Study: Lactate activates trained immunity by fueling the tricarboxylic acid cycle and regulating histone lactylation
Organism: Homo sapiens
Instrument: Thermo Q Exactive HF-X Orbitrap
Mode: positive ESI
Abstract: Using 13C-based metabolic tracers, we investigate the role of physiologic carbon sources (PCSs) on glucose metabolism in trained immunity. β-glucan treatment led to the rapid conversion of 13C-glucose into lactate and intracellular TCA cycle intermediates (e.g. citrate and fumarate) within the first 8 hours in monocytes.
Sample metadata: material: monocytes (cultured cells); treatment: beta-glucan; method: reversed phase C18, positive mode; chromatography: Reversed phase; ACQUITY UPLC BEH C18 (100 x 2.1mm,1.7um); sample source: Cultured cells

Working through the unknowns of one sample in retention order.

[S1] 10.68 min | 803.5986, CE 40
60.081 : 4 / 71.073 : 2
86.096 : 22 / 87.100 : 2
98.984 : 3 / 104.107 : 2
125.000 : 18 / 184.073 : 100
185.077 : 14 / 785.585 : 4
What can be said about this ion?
Likely the lipid PC 36:2;O (C44H84NO9P, [M+H]+). The selected precursor is its M+1 isotope peak. Estimated probability 0.87. The spectrum may be mixed.

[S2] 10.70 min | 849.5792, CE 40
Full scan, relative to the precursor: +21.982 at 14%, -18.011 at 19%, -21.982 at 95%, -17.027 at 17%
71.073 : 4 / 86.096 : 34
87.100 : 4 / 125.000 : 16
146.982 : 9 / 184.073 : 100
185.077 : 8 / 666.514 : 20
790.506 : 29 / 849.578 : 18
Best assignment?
Likely the lipid PC 40:7;O (C48H82NO9P, [M+H]+). The selected precursor is its M+1 isotope peak. Estimated probability 0.87.

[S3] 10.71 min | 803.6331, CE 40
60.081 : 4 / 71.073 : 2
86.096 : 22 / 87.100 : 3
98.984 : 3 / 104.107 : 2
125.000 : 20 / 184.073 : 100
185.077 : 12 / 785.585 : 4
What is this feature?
[M+H]+ of PC 37:1, C45H88NO8P. The selected precursor is its M+1 isotope peak. Estimated probability 0.93. The spectrum may be mixed.

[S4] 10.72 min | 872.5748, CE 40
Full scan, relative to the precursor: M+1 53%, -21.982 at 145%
71.073 : 7 / 79.054 : 3
86.096 : 37 = C5H12N+ / 91.054 : 6 = C7H7+
146.982 : 25 = C2H5NaO4P+ / 184.073 : 8
303.762 : 4 / 689.509 : 79
813.502 : 100 = C45H75NaO9P+ loss of C3H9N / 872.574 : 47 = precursor
Best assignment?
A weak lead: PC 40:6;O, C48H84NO9P, [M+Na]+. Estimated probability 0.61.

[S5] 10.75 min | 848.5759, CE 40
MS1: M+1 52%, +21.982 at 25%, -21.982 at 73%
60.081 : 3 / 71.073 : 3
86.096 : 27 = C5H12N+ / 98.984 : 2
125.000 : 17 / 146.982 : 3
184.073 : 100 / 665.510 : 8
789.502 : 11 = C43H75NaO9P+ loss of C3H9N / 848.577 : 9 = precursor
Which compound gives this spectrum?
Best ion formula, uncertain: C46H84NNaO9P+. Another ion of the same compound would help confirm this. Estimated probability 0.85.

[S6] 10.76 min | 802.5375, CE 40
60.081 : 4 / 71.073 : 2
86.096 : 22 = C5H12N+ / 98.984 : 2
104.107 : 2 / 125.000 : 17
184.073 : 100 / 802.544 : 1 = precursor
Which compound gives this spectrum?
Ion C46H77NO8P+, likely [M+H]+ of C46H76NO8P; structure open. Class: Glycerophospholipids. Estimated probability 0.85. The spectrum may be mixed.

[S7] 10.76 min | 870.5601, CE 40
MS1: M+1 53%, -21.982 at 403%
71.073 : 11 / 86.096 : 48 = C5H12N+
125.000 : 10 / 146.982 : 19 = C2H5NaO4P+
184.073 : 35 / 303.758 : 6
687.494 : 100 / 811.486 : 97 = C45H73NaO9P+ loss of C3H9N
811.560 : 6 = C47H81NaO7P+ loss of CHNO2 / 870.556 : 34 = precursor
Identity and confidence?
A weak lead: PC 40:7;O, C48H82NO9P, [M+Na]+. Estimated probability 0.58.

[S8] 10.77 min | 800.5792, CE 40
60.081 : 3 / 71.073 : 2
86.096 : 20 = C5H12N+ / 98.984 : 3
104.107 : 2 / 125.000 : 16
184.073 : 100 / 185.077 : 4
800.579 : 6 = precursor
Best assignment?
Best ion formula, uncertain: C44H83NO9P+. Class: Glycerophospholipids. Estimated probability 0.88. The spectrum may be mixed.
